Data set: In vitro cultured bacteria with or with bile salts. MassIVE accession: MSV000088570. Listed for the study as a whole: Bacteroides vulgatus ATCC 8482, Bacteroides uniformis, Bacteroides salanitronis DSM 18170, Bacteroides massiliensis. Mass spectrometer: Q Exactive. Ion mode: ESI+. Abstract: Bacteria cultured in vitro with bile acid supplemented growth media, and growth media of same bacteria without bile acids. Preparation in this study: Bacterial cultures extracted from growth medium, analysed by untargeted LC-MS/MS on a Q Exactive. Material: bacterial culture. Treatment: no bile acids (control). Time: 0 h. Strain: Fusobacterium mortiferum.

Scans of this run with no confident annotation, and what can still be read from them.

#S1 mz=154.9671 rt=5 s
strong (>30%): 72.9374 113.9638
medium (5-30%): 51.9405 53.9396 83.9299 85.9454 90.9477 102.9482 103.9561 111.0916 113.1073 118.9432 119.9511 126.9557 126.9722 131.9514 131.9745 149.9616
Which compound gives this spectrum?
Reads as inorganic or metal-containing ion. Estimated probability 0.80.

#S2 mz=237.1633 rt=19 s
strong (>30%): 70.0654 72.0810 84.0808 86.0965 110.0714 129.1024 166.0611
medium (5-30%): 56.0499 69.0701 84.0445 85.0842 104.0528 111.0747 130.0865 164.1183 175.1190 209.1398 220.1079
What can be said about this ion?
Fragments with one fitting formula: 86.0965 C5H12N+, 72.0810 C4H10N+, 69.0701 C5H9+. No formula scored well. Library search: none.

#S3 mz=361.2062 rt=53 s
strong (>30%): 72.0811 [C4H10N+] 74.0603 [C3H8NO+] 86.0965 [C5H12N+] 119.0817 [C4H11N2O2+] 129.1025 [C6H13N2O+]
medium (5-30%): 70.0654 [C4H8N+] 84.0445 [C4H6NO+] 84.0808 [C5H10N+] 102.0550 [C4H8NO2+] 110.0714 [C5H8N3+] 132.1020 [C6H14NO2+] 185.0561 [C7H9N2O4+] 187.1445 [C9H19N2O2+] 195.0769 [C9H11N2O3+] 215.1391 [C10H19N2O3+] 230.1134 [C9H16N3O4+] 231.0610 [C8H11N2O6+] 243.1344 [C11H19N2O4+]
Annotation?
Ion C15H29N4O6+, likely [M+H]+ of C15H28N4O6; structure open. Estimated probability 0.77.

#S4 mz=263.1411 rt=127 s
strong (>30%): 70.0654 [C4H8N+] 72.0810 [C4H10N+] 86.0965 [C5H12N+] 116.0708 [C5H10NO2+] 120.0810 [C8H10N+]
medium (5-30%): 56.0500 [C3H6N+] 84.0445 [C4H6NO+] 84.0808 [C5H10N+] 104.0529 [C4H10NS+] 121.0843 129.1024 [C6H13N2O+] 150.0584 [C5H12NO2S+] 166.0862 [C9H12NO2+ loss of C2H11NOS] 245.0917 263.1393
weak (<5%): 69.0702 [C5H9+] 87.0999 117.0741
Which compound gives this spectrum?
Ion C11H23N2O3S+, likely [M+H]+ of C11H22N2O3S; structure open. Class: Carboxylic acids and derivatives. Estimated probability 0.89.
Chance of each structure for C11H22N2O3S [M+H]+: Leu-met, CSCCC(NC(=O)C(N)CC(C)C)C(=O)O, p=0.17; H-Ile-Met-OH, CCC(C)C(N)C(=O)NC(CCSC)C(=O)O, p=0.07; none of these, p=0.76

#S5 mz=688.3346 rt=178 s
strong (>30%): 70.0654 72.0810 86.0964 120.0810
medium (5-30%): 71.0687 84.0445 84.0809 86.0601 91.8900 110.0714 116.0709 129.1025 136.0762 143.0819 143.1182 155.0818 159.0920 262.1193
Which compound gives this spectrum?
Fragments with one fitting formula: 159.0920 C10H11N2+, 155.0818 C7H11N2O2+, 143.1182 C7H15N2O+, 143.0819 C6H11N2O2+, 136.0762 C8H10NO+, 129.1025 C6H13N2O+, 120.0810 C8H10N+, 116.0709 C5H10NO2+, 110.0714 C5H8N3+, 86.0964 C5H12N+, 86.0601 C4H8NO+, 84.0809 C5H10N+, 84.0445 C4H6NO+, 72.0810 C4H10N+, 70.0654 C4H8N+. No formula scored well. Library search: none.

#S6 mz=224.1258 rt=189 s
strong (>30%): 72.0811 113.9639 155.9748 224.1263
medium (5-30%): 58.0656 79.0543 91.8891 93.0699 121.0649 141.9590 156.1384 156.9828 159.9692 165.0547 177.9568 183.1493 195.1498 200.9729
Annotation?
Ion formula probably C10H19NNaO3+. This ion alone may not settle the call. Much of the strong signal is not assigned to this ion.
